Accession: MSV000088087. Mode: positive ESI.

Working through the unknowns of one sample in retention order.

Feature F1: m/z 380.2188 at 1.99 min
strong (>30%): 72.0811 [C4H10N+] 86.0966 [C5H12N+] 110.0715 [C5H8N3+] 171.1494 [C9H19N2O+] 223.1555
medium (5-30%): 70.0654 [C4H8N+] 74.0603 [C3H8NO+] 84.0445 [C4H6NO+] 84.0811 [C5H10N+] 116.0708 [C5H10NO2+] 120.0809 [C8H10N+] 129.1024 [C6H13N2O+] 130.0866 [C6H12NO2+] 136.0762 [C8H10NO+] 169.0588 178.1342 [C10H16N3+] 182.0817 [C9H12NO3+] 187.1446 [C9H19N2O2+] 199.1449 [C10H19N2O2+] 222.1216 251.1502 268.1270
Tentatively Val-Val-Tyr, CC(C)C(N)C(=O)NC(C(=O)NC(Cc1ccc(O)cc1)C(=O)O)C(C)C or a related isomer (C19H29N3O5, [M+H]+). Likely class: Polypeptides. Estimated probability 0.55.
Chance of each structure for C19H29N3O5 [M+H]+: Val-Val-Tyr, CC(C)C(N)C(=O)NC(C(=O)NC(Cc1ccc(O)cc1)C(=O)O)C(C)C 0.55 | none of these 0.45

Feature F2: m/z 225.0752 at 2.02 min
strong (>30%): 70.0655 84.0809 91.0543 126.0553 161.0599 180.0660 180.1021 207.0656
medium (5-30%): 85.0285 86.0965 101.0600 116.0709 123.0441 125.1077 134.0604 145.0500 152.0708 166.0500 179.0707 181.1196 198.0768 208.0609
Mass differences fit H2O to 207.0656, CH2O2 to 179.0707, CH2O2 + H2O to 161.0599. Low-mass fragments fit 152.0708 C8H10NO2+, 145.0500 C6H9O4+, 123.0441 C7H7O2+, 116.0709 C5H10NO2+, 101.0600 C5H9O2+, 91.0543 C7H7+, 85.0285 C4H5O2+, 70.0655 C4H8N+. Commonly read as 91.0543 (benzyl or tropylium), 70.0655 (proline immonium), though other structures fit.

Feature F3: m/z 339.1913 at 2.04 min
strong (>30%): 84.0809 [C5H10N+] 339.1913 [C17H27N2O5+ (precursor)]
medium (5-30%): 70.0655 [C4H8N+] 72.0812 [C4H10N+] 86.0966 [C5H12N+] 98.0965 [C6H12N+] 114.0915 [C6H12NO+] 116.0709 [C5H10NO2+] 120.0811 [C8H10N+] 129.1025 [C6H13N2O+] 130.0865 [C6H12NO2+] 131.1183 [C6H15N2O+] 136.0761 [C8H10NO+] 154.0861 [C8H12NO2+] 164.0705 [C9H10NO2+] 182.0818 [C9H12NO3+] 196.1338 [C11H18NO2+] 203.0947 223.1445 [C12H19N2O2+] 227.1005 276.1596 [C16H22NO3+ (CH5NO2 lost)] 293.1865 [C16H25N2O3+ (CH2O2 lost)]
Tentative composition C17H27N2O5+. A better scan would help confirm this. Estimated probability 0.70.

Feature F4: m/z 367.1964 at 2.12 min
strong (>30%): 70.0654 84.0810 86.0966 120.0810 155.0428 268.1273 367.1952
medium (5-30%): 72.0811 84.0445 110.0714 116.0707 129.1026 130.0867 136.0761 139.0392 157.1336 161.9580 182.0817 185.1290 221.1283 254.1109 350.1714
Low-mass fragments fit 157.1336 C8H17N2O+, 139.0392 C7H7O3+, 136.0761 C8H10NO+, 130.0867 C6H12NO2+, 129.1026 C6H13N2O+, 120.0810 C8H10N+, 116.0707 C5H10NO2+, 110.0714 C5H8N3+, 86.0966 C5H12N+, 84.0810 C5H10N+, 84.0445 C4H6NO+, 72.0811 C4H10N+, 70.0654 C4H8N+. Commonly read as 136.0761 (tyrosine immonium), 120.0810 (phenylalanine immonium), 110.0714 (histidine immonium), though other structures fit.

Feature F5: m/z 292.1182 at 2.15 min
strong (>30%): 84.0810 [C5H10N+] 245.1651 292.1179 [C15H18NO5+ (precursor)]
medium (5-30%): 55.0548 [C4H7+] 70.0655 [C4H8N+] 72.0811 [C4H10N+] 86.0967 [C5H12N+] 101.0599 [C5H9O2+] 116.0709 [C5H10NO2+] 129.1024 174.0553 [C10H8NO2+] 192.0660 [C10H10NO3+] 246.1684 247.1440 274.1074 [C15H16NO4+ (H2O lost)] 275.1390
weak (<5%): 59.0496 [C3H7O+] 83.0493 [C5H7O+] 84.0445 [C4H6NO+] 85.0843 114.0551 [C5H8NO2+] 246.1123 [C14H16NO3+ (CH2O2 lost)]
The ion is C15H18NO5+. A better scan would help confirm this. Estimated probability 0.94.

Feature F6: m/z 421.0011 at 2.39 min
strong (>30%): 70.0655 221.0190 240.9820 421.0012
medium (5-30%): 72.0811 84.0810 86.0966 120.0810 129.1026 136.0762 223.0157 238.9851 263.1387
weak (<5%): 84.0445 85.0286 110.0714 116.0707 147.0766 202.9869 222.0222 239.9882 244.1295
Low-mass fragments fit 147.0766 C5H11N2O3+, 136.0762 C8H10NO+, 129.1026 C6H13N2O+, 120.0810 C8H10N+, 116.0707 C5H10NO2+, 110.0714 C5H8N3+, 86.0966 C5H12N+, 85.0286 C4H5O2+, 84.0810 C5H10N+, 84.0445 C4H6NO+, 72.0811 C4H10N+, 70.0655 C4H8N+. Commonly read as 120.0810 (phenylalanine immonium), 86.0966 (leucine or isoleucine immonium), 84.0810 (lysine or pipecolate immonium), though other structures fit.

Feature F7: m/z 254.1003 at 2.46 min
strong (>30%): 254.1001 [C10H17NNaO5+ (precursor)]
medium (5-30%): 70.0654 [C4H8N+] 84.0810 [C5H10N+] 87.0443 [C4H7O2+] 89.0597 [C4H9O2+] 99.0440 [C5H7O2+] 110.0604 [C6H8NO+] 141.0160 [C4H6NaO4+] 148.1124 152.0708 [C8H10NO2+] 154.0839 [C6H13NNaO2+] 179.0704 [C10H11O3+ (H6NNaO2 lost)] 182.1180 192.1022 208.0980 211.1444 212.1285 221.0811 235.1442 236.1281 237.1026 238.1072
Tentative composition C10H17NNaO5+. Another ion of the same compound would help confirm this. Estimated probability 0.71.

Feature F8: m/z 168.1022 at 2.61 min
strong (>30%): 81.0701 [C6H9+ (C3H5NO2 lost)] 82.0653 [C5H8N+ (C4H6O2 lost)] 84.9598 109.0650 [C7H9O+ (C2H5NO lost)] 123.0807 [C8H11O+ (CH3NO lost)] 126.0553 [C6H8NO2+ (C3H6 lost)] 168.1021 [C9H14NO2+ (precursor)]
medium (5-30%): 55.0548 [C4H7+] 70.0654 [C4H8N+ (C5H6O2 lost)] 89.0597 95.0856 [C7H11+ (C2H3NO2 lost)] 102.9704 107.0856 [C8H11+ (CH3NO2 lost)] 108.0810 [C7H10N+ (C2H4O2 lost)] 111.0443 [C6H7O2+ (C3H7N lost)] 113.0473 126.0916 [C7H12NO+ (C2H2O lost)] 127.0758 [C7H11O2+ (C2H3N lost)] 128.0195 146.0302 150.0917 [C9H12NO+ (H2O lost)] 151.0756 [C9H11O2+ (NH3 lost)]
Ion C9H14NO2+, likely [M+H]+ of C9H13NO2; structure open. Estimated probability 0.72.
Chance of each structure for C9H13NO2 [M+H]+: Azaspirodecanedione, O=C1CC2(CCCC2)CC(=O)N1 0.24 | none of these 0.76
